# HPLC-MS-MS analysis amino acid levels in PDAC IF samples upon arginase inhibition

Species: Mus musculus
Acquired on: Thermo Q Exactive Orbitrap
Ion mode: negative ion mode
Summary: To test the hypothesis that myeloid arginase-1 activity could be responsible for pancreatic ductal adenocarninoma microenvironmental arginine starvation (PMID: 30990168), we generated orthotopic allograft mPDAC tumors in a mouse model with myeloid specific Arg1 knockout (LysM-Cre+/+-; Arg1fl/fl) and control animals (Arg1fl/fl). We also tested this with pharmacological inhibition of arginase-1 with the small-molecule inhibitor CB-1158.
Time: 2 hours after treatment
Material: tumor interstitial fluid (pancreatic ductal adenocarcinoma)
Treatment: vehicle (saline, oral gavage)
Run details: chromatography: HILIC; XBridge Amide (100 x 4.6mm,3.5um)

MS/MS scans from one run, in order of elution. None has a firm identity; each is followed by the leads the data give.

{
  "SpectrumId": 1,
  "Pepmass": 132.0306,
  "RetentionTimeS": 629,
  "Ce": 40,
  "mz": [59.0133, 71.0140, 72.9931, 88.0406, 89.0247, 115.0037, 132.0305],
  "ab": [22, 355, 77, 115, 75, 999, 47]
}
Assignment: Losses from the precursor: NH3 to 115.0037, CO2 to 88.0406. Fragments with one fitting formula: 115.0037 C4H3O4-, 89.0247 C3H5O3-, 88.0406 C3H6NO2-, 72.9931 C2HO3-, 71.0140 C3H3O2-.

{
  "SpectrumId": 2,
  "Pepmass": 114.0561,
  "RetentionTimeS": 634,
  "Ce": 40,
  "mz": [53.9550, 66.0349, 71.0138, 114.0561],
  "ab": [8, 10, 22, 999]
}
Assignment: Tentative composition C5H8NO2-. (p = 0.83).
Peak assignments: 114.0561 = precursor; 71.0138 = C3H3O2- loss of C2H5N; 66.0349 = C4H4N- loss of CH4O2

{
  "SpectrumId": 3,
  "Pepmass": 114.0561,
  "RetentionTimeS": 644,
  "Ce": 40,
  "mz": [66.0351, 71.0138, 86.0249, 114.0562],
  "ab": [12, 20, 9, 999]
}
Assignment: Likely Proline, O=C(O)C1CCCN1 (C5H9NO2, [M-H]-). Likely class: Carboxylic acids and derivatives. (p = 0.75).
Peak assignments: 114.0562 = precursor; 86.0249 = C3H4NO2- loss of C2H4; 71.0138 = C3H3O2- loss of C2H5N; 66.0351 = C4H4N- loss of CH4O2
Candidates for C5H9NO2 [M-H]-, with the chance of each: Proline, O=C(O)C1CCCN1 (0.75); 4-methylazetidine-2-carboxylic acid, CC1CC(C(=O)O)N1 (0.04); 1-methylazetidine-2-carboxylic acid, CN1CCC1C(=O)O (0.04); other (0.17)

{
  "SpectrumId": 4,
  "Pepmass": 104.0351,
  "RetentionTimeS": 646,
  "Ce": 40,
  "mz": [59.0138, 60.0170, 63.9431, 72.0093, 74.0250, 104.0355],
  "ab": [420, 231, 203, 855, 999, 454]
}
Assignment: Likely SERINE, NC(CO)C(=O)O (C3H7NO3, [M-H]-). Likely class: Carboxylic acids and derivatives. (p = 0.88).
Peak assignments: 104.0355 = precursor; 74.0250 = C2H4NO2- glycinate; 72.0093 = C2H2NO2- loss of CH4O; 59.0138 = C2H3O2- acetate or sugar cross-ring ion
Candidates for C3H7NO3 [M-H]-, with the chance of each: SERINE, NC(CO)C(=O)O (0.88); other (0.12)

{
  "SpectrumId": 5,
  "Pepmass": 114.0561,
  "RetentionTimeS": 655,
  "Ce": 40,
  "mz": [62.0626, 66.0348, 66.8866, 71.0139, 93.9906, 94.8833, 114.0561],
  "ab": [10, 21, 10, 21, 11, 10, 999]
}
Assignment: Tentative composition C5H8NO2-. (p = 0.51).
Peak assignments: 114.0561 = precursor; 71.0139 = C3H3O2- loss of C2H5N; 66.0348 = C4H4N- loss of CH4O2

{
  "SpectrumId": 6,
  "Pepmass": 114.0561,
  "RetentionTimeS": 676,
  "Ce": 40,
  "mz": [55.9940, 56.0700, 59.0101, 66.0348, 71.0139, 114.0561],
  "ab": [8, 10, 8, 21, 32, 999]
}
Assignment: Ion C5H8NO2-, likely [M-H]- of C5H9NO2; structure open. (p = 0.71).
Peak assignments: 114.0561 = precursor; 71.0139 = C3H3O2- loss of C2H5N; 66.0348 = C4H4N- loss of CH4O2

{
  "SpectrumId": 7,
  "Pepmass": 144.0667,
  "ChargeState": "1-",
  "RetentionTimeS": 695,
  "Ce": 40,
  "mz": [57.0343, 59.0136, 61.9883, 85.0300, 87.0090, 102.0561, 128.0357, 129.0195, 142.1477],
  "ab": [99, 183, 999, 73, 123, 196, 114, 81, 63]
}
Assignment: Tentative composition C6H10NO3-. (p = 0.82).
Peak assignments: 128.0357 = C5H6NO3- loss of CH4; 102.0561 = C4H8NO2- loss of C2H2O; 87.0090 = C3H3O3- loss of C3H7N; 85.0300 = C4H5O2- loss of C2H5NO; 59.0136 = C2H3O2- loss of C4H7NO; 57.0343 = C3H5O- loss of C3H5NO2

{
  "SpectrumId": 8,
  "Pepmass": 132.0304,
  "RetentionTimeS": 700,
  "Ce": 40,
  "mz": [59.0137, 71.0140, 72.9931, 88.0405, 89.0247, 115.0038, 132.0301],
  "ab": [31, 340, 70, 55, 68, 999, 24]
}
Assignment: Losses from the precursor: NH3 to 115.0038. Fragments with one fitting formula: 115.0038 C4H3O4-, 89.0247 C3H5O3-, 88.0405 C3H6NO2-, 72.9931 C2HO3-, 71.0140 C3H3O2-. The spectrum may be mixed.

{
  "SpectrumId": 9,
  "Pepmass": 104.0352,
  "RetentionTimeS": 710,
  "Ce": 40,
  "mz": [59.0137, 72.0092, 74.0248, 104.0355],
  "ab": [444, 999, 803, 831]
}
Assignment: Likely SERINE, NC(CO)C(=O)O (C3H7NO3, [M-H]-). Likely class: Carboxylic acids and derivatives. (p = 0.88).
Peak assignments: 104.0355 = precursor; 74.0248 = C2H4NO2- glycinate; 72.0092 = C2H2NO2- loss of CH4O; 59.0137 = C2H3O2- acetate or sugar cross-ring ion
Candidates for C3H7NO3 [M-H]-, with the chance of each: SERINE, NC(CO)C(=O)O (0.88); other (0.12)

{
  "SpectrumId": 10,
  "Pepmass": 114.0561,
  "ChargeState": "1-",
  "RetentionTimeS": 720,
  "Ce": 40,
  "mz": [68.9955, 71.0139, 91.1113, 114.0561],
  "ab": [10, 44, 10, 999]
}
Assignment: Ion C5H8NO2-, likely [M-H]- of C5H9NO2; structure open. (p = 0.81).
Peak assignments: 114.0561 = precursor; 71.0139 = C3H3O2- loss of C2H5N

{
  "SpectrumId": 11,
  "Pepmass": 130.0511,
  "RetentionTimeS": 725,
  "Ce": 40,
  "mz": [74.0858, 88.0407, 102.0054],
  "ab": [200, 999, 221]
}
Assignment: Tentative composition C5H8NO3-. (p = 0.80) The spectrum may be mixed.
Peak assignments: 88.0407 = C3H6NO2- loss of C2H2O

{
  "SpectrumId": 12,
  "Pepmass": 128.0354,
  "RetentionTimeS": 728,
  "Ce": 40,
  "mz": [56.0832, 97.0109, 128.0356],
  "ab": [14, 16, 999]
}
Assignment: Ion formula C5H6NO3-; adduct and structure open. A better scan would help confirm this.

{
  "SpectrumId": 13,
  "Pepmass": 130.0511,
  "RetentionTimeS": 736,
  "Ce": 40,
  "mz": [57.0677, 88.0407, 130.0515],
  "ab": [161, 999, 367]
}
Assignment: Ion formula C5H8NO3-; adduct and structure open. Likely class: Carboxylic acids and derivatives. A better scan would help confirm this. (p = 0.97) The spectrum may be mixed.
Peak assignments: 130.0515 = precursor; 88.0407 = C3H6NO2- loss of C2H2O

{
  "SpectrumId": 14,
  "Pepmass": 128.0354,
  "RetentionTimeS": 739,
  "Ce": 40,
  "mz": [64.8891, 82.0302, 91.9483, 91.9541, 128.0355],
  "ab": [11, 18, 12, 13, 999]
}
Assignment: Ion formula C5H6NO3-; adduct and structure open.

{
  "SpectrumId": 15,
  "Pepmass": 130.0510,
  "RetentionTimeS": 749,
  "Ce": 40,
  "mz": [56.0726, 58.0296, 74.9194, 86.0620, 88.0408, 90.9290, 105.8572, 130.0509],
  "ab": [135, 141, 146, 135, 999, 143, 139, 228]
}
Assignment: Ion formula C5H8NO3-; adduct and structure open. A better scan would help confirm this. (p = 0.98) The spectrum may be mixed.
Peak assignments: 130.0509 = precursor; 88.0408 = C3H6NO2- loss of C2H2O; 86.0620 = C4H8NO- loss of CO2; 58.0296 = C2H4NO- loss of C3H4O2

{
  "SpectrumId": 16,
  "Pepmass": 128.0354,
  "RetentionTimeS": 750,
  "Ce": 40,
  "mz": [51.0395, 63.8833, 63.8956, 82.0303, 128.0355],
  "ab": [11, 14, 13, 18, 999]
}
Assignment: Tentative composition C5H6NO3-.

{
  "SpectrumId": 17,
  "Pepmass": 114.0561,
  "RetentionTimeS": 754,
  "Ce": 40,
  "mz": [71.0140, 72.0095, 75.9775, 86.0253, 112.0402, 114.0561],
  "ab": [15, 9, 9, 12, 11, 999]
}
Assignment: Ion C5H8NO2-, likely [M-H]- of C5H9NO2; structure open. (p = 0.89).
Peak assignments: 114.0561 = precursor; 86.0253 = C3H4NO2- loss of C2H4; 72.0095 = C2H2NO2- loss of C3H6; 71.0140 = C3H3O2- loss of C2H5N

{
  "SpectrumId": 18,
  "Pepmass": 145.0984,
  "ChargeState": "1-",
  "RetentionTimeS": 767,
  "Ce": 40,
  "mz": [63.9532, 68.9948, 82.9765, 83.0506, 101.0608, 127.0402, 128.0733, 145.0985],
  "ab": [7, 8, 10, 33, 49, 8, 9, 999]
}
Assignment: Ion formula C6H13N2O2-; adduct and structure open. A better scan would help confirm this. (p = 0.98).
Peak assignments: 145.0985 = precursor; 101.0608 = C5H9O2- loss of CH4N2; 83.0506 = C5H7O- loss of CH6N2O

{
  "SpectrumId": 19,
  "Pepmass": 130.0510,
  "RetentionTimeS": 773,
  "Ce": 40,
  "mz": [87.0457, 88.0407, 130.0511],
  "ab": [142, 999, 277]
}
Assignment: Ion formula C5H8NO3-; adduct and structure open. Likely class: Carboxylic acids and derivatives. A better scan would help confirm this. (p = 0.98) The spectrum may be mixed.
Peak assignments: 130.0511 = precursor; 88.0407 = C3H6NO2- loss of C2H2O; 87.0457 = C4H7O2- loss of HNCO

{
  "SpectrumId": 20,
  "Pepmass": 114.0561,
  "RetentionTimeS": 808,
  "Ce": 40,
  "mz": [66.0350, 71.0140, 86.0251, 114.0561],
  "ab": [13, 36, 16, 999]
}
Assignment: Likely Proline, O=C(O)C1CCCN1 (C5H9NO2, [M-H]-). Likely class: Carboxylic acids and derivatives. (p = 0.75).
Peak assignments: 114.0561 = precursor; 86.0251 = C3H4NO2- loss of C2H4; 71.0140 = C3H3O2- loss of C2H5N; 66.0350 = C4H4N- loss of CH4O2
Candidates for C5H9NO2 [M-H]-, with the chance of each: Proline, O=C(O)C1CCCN1 (0.75); 4-methylazetidine-2-carboxylic acid, CC1CC(C(=O)O)N1 (0.04); 1-methylazetidine-2-carboxylic acid, CN1CCC1C(=O)O (0.04); other (0.17)

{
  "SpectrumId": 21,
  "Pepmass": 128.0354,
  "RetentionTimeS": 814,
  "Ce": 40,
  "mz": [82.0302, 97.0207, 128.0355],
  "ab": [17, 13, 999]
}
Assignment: Ion formula C5H6NO3-; adduct and structure open. Likely class: Carboxylic acids and derivatives. A better scan would help confirm this. (p = 0.98).
Peak assignments: 128.0355 = precursor; 82.0302 = C4H4NO- loss of CH2O2

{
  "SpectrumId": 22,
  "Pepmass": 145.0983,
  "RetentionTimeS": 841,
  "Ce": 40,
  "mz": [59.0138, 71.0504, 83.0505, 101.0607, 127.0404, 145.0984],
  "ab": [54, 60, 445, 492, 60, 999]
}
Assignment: Ion formula C6H13N2O2-; adduct and structure open. A better scan would help confirm this. (p = 0.98) The spectrum may be mixed.
Peak assignments: 145.0984 = precursor; 101.0607 = C5H9O2- loss of CH4N2; 83.0505 = C5H7O- loss of CH6N2O; 71.0504 = C4H7O- loss of C2H6N2O; 59.0138 = C2H3O2- loss of C4H10N2

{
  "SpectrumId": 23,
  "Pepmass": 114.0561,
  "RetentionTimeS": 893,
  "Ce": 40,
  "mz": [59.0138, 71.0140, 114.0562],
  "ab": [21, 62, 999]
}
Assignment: Ion C5H8NO2-, likely [M-H]- of C5H9NO2; structure open. A better scan would help confirm this. (p = 0.82).
Peak assignments: 114.0562 = precursor; 71.0140 = C3H3O2- loss of C2H5N; 59.0138 = C2H3O2- loss of C3H5N
Candidates for C5H9NO2 [M-H]-, with the chance of each: 2-aminocyclobutane-1-carboxylic acid, NC1CCC1C(=O)O (0.10); other (0.90)
